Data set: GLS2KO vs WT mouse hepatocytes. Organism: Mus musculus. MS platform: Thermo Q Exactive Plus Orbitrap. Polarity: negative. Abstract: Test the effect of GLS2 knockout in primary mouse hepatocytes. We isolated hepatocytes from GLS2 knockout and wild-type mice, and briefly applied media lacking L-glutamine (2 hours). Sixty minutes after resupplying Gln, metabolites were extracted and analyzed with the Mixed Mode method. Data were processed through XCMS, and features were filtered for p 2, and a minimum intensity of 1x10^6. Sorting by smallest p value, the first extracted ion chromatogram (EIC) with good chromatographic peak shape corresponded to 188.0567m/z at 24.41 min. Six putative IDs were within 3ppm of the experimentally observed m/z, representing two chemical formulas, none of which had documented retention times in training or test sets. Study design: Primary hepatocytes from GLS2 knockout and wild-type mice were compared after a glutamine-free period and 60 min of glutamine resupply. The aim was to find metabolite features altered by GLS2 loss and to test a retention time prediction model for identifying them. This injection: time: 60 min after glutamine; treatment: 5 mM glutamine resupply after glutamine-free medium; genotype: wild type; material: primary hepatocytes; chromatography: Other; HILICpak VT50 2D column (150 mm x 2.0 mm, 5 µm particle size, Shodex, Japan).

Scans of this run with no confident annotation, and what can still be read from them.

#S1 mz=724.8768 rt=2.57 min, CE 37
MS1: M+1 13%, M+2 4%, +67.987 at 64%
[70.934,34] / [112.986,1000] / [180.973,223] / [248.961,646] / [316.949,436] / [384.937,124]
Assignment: Likely salt cluster ion: C11H7O18F6Na8-.

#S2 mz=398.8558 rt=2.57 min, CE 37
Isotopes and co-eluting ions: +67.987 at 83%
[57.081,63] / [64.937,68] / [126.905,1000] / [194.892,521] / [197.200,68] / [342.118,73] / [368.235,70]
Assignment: Reads as inorganic or metal-containing ion.

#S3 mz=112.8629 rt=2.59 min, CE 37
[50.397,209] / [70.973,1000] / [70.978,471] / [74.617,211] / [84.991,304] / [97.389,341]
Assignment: Reads as inorganic or metal-containing ion. The spectrum may be mixed.

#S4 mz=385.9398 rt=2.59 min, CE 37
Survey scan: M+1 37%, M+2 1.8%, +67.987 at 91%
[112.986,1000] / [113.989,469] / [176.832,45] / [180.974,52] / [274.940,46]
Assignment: Reads as inorganic or metal-containing ion.

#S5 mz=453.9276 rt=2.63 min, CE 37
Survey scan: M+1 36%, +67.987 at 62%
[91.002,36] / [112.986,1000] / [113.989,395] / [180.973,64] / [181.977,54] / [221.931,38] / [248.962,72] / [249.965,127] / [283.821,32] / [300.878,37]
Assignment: Reads as inorganic or metal-containing ion.

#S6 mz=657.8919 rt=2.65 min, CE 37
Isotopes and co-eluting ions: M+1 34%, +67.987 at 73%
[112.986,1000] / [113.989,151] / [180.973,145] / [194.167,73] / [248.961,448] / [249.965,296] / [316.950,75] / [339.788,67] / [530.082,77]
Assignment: Reads as inorganic or metal-containing ion.

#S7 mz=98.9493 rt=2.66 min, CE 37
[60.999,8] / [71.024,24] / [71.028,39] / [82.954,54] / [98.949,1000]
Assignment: Reads as inorganic or metal-containing ion. A better scan would help confirm this.

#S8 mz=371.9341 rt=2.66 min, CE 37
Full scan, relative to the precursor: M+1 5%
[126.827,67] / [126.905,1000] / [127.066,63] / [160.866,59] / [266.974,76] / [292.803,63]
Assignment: Reads as inorganic or metal-containing ion.

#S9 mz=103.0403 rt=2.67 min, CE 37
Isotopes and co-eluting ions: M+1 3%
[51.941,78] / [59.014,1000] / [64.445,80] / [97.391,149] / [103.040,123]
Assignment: Composition C4H7O3-; not identified further. A better scan would help confirm this.
Annotated peaks: m/z 103.040 C4H7O3- (precursor); m/z 59.014 C2H3O2-

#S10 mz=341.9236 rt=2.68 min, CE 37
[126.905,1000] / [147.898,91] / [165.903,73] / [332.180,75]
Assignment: Reads as inorganic or metal-containing ion.

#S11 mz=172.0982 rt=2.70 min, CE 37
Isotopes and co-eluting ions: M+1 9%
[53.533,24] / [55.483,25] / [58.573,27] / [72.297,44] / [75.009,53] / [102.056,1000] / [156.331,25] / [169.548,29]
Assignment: Ion C8H14NO3-, likely [M-H]- of C8H15NO3; structure open.
Annotated peaks: m/z 102.056 C4H8NO2-; m/z 75.009 C2H3O3-

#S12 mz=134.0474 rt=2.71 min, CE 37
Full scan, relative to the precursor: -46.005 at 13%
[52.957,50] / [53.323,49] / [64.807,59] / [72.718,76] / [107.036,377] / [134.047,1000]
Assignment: Composition C5H4N5-; not identified further.
Annotated peaks: m/z 134.047 C5H4N5- (precursor); m/z 107.036 C4H3N4-

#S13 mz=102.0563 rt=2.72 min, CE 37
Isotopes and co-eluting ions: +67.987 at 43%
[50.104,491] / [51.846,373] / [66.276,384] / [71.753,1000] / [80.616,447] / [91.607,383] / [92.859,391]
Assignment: Composition C4H8NO2-; not identified further. Possibly formed in the source. Much of the strong signal is not assigned to this ion.

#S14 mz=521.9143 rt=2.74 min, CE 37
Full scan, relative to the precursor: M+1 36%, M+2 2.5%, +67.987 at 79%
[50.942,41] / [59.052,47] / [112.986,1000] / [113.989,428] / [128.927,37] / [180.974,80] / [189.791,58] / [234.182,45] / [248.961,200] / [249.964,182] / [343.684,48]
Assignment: Reads as inorganic or metal-containing ion.

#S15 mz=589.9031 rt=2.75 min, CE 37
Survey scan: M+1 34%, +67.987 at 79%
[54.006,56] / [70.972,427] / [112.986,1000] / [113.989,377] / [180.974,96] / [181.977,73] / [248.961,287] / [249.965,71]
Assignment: Reads as inorganic or metal-containing ion.
